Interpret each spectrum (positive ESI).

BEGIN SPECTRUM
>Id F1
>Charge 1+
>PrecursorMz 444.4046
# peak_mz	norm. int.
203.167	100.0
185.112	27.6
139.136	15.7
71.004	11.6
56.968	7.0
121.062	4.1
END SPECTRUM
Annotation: The ion is C26H54NO4+. Class: Fatty Acyls. This scan alone may not settle the call. Eluted at 14.4 min.
Fragment ions: 203.167: C14H21N+•

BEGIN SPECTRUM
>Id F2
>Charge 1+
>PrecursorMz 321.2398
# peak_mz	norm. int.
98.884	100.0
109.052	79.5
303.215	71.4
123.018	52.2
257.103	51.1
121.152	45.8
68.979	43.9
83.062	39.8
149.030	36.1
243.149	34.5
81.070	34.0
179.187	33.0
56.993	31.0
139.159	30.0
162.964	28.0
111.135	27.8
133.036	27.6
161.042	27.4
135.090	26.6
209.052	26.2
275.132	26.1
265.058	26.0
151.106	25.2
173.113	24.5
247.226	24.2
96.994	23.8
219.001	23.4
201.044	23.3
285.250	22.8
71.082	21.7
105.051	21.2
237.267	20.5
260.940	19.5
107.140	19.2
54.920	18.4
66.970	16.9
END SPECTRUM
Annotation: No confident formula. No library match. Eluted at 14.4 min.

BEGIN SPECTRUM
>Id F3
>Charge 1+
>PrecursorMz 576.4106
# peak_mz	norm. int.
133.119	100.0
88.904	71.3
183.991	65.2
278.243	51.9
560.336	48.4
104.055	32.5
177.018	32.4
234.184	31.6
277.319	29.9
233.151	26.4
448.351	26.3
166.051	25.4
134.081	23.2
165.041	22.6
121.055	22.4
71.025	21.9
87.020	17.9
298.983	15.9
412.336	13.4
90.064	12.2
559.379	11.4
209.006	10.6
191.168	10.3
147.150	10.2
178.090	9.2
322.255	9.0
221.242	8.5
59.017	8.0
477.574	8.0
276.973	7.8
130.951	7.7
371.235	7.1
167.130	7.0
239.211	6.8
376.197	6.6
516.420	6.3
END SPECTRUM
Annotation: The ion is C30H58NO9+. This scan alone may not settle the call. Much of the strong signal is not assigned to this ion. Eluted at 14.4 min.

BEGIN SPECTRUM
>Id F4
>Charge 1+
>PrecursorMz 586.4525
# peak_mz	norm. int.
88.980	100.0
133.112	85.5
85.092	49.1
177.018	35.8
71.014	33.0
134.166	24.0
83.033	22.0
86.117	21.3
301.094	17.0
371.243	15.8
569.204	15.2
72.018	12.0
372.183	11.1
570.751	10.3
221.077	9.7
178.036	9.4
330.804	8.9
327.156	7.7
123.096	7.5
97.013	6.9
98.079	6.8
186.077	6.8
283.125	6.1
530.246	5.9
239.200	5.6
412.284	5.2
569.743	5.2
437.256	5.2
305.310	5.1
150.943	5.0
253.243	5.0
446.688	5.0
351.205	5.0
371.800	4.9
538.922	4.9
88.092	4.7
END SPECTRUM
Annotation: The ion is C29H64NO10+. This scan alone may not settle the call. Much of the strong signal is not assigned to this ion. Eluted at 14.4 min.

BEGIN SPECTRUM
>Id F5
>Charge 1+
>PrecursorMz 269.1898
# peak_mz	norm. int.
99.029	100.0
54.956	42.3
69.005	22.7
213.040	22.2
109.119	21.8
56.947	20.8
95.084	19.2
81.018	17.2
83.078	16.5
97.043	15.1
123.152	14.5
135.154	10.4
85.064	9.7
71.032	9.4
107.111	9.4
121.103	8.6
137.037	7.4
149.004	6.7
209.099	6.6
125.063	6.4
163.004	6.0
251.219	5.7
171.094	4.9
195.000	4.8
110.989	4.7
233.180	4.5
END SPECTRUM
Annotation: Ion formula probably C19H25O+. This ion alone may not settle the call. Much of the strong signal is not assigned to this ion. Eluted at 14.4 min.

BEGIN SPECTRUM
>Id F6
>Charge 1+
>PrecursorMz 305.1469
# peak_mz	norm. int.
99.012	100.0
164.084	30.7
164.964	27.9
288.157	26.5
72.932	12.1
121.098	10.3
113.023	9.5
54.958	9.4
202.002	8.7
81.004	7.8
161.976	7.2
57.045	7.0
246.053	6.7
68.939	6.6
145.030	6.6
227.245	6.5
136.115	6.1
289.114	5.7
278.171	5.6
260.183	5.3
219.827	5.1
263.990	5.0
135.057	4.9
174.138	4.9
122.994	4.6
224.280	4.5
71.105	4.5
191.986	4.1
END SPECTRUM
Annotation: Ion formula probably C14H22N2NaO4+. This ion alone may not settle the call. Much of the strong signal is not assigned to this ion. Eluted at 14.4 min.

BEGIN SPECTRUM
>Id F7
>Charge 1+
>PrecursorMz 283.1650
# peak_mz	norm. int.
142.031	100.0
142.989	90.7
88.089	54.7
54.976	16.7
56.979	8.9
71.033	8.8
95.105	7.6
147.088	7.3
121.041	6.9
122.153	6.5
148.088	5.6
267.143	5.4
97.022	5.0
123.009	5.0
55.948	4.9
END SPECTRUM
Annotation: Ion formula probably C14H23N2O4+. This scan alone may not settle the call. Much of the strong signal is not assigned to this ion. Eluted at 14.4 min.

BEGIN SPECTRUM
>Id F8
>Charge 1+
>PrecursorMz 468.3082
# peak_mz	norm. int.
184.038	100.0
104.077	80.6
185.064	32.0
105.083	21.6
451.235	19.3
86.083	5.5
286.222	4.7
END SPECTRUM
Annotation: The ion is C22H47NO7P+. This scan alone may not settle the call. Eluted at 14.4 min.

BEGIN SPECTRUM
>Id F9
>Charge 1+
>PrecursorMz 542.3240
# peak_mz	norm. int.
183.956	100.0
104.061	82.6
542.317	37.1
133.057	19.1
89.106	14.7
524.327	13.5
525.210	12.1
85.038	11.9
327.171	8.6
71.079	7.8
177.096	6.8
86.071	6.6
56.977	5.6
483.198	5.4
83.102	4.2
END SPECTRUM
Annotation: The ion is C28H49NO7P+. Class: Glycerophospholipids. This scan alone may not settle the call. Eluted at 14.4 min.
Fragment ions: 542.317: C28H49NO7P+ (precursor) | 327.171: C17H28O4P+ | 104.061: C8H8+•

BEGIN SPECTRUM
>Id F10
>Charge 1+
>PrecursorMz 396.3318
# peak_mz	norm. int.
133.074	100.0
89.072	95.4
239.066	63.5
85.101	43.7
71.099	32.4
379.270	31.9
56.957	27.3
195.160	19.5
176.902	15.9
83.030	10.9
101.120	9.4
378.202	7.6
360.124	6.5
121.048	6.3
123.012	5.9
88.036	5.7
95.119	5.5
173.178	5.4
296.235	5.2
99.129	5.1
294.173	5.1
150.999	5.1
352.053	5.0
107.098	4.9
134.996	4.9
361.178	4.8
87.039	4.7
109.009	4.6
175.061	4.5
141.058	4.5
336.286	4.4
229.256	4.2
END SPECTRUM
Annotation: Ion formula probably C20H46NO6+. This scan alone may not settle the call. Eluted at 14.4 min.

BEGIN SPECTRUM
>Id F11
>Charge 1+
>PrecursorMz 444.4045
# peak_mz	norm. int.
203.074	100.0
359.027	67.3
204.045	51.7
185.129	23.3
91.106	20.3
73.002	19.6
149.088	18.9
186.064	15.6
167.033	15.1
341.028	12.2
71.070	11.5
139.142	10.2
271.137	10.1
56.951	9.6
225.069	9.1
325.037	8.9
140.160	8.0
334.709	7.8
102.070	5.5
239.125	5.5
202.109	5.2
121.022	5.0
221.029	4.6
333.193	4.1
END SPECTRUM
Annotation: Ion formula probably C26H54NO4+. Much of the strong signal is not assigned to this ion. Eluted at 14.4 min.

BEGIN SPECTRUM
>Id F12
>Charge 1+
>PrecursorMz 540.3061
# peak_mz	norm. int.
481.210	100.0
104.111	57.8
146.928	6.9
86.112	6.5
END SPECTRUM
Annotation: The ion is C26H48NNaO7P+. This scan alone may not settle the call. Much of the strong signal is not assigned to this ion. Eluted at 14.4 min.

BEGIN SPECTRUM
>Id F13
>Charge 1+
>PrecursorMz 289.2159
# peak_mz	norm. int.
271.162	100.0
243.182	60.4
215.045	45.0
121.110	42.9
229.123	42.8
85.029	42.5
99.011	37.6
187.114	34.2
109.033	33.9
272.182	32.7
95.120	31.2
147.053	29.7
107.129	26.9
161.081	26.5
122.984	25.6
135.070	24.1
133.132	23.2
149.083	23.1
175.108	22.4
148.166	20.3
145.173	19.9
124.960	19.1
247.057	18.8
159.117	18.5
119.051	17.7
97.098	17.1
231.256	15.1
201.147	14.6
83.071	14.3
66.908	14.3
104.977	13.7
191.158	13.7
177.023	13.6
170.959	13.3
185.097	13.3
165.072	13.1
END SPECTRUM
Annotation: Ion formula probably C19H29O2+. This spectrum alone may not be enough to confirm it. Much of the strong signal is not assigned to this ion. Eluted at 14.4 min.

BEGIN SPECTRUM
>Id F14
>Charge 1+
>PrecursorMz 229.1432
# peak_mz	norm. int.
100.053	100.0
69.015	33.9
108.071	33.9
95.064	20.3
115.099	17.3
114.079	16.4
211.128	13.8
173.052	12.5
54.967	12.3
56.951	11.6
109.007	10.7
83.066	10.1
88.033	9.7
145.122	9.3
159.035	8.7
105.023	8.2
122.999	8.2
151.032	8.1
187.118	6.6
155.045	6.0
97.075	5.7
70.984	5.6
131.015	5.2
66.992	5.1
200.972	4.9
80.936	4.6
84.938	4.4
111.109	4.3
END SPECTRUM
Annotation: No confident formula. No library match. Eluted at 14.4 min.

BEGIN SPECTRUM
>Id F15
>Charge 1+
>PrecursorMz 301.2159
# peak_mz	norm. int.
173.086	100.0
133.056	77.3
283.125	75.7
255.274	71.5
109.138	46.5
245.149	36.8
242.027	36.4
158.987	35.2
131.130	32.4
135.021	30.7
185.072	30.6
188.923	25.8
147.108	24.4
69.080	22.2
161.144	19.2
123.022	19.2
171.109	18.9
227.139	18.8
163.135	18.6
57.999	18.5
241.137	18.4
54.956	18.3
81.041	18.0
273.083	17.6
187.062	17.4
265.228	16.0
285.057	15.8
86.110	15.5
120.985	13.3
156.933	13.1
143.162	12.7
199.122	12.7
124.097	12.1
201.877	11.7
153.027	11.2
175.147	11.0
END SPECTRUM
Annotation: No confident formula. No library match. Eluted at 14.4 min.

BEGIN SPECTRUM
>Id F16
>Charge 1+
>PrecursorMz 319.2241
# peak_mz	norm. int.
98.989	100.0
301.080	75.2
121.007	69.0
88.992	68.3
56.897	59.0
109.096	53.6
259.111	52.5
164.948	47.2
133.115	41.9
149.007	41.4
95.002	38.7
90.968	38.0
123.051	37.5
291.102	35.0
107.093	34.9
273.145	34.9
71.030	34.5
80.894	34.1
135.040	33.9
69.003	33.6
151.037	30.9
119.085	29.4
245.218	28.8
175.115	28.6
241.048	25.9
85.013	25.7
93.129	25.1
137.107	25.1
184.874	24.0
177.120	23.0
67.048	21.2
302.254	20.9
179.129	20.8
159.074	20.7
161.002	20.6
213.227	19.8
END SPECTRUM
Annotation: No confident formula. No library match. Eluted at 14.4 min.

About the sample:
Species: Homo sapiens
Instrument: Orbitrap Eclipse
Preparation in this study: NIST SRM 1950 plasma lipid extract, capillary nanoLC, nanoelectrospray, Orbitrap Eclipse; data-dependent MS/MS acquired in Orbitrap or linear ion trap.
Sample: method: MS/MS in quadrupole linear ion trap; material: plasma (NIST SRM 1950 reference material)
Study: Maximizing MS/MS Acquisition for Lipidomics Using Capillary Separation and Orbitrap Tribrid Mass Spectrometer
Tags: lipidomics, nanoLC, tribrid instrument
